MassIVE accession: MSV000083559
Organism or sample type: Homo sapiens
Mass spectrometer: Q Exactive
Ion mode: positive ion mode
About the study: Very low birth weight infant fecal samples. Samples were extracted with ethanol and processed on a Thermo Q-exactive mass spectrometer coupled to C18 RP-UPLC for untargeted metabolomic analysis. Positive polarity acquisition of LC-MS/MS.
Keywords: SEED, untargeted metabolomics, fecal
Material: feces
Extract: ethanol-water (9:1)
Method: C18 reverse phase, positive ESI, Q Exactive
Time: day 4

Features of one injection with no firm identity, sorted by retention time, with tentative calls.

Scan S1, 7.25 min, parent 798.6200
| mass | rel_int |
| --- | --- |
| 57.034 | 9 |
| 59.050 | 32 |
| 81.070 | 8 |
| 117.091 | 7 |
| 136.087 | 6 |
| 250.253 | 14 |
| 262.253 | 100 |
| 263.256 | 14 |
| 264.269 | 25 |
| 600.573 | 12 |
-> Small ions: 81.070 C6H9+, 59.050 C3H7O+, 57.034 C3H5O+. No confident formula. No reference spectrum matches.

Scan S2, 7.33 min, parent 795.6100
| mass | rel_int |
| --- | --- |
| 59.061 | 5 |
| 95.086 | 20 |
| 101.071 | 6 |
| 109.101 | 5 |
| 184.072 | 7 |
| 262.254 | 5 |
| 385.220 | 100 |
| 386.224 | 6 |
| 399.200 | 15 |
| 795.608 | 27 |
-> Small ions: 109.101 C8H13+, 101.071 C4H9N2O+, 95.086 C7H11+, 59.061 C2H7N2+. No confident formula. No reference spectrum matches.

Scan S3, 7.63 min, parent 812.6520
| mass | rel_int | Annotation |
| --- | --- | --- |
| 59.050 | 100 | C3H7O+ |
| 59.061 | 25 |  |
| 115.075 | 11 | C6H11O2+ |
| 117.091 | 26 | C6H13O2+ |
| 250.254 | 84 | C17H32N+ |
| 252.268 | 13 | C17H34N+ |
| 262.253 | 30 | C18H32N+ |
| 264.268 | 89 | C18H34N+ |
| 265.271 | 25 |  |
| 614.591 | 13 |  |
-> Best ion formula, uncertain: C47H91NO7P+.
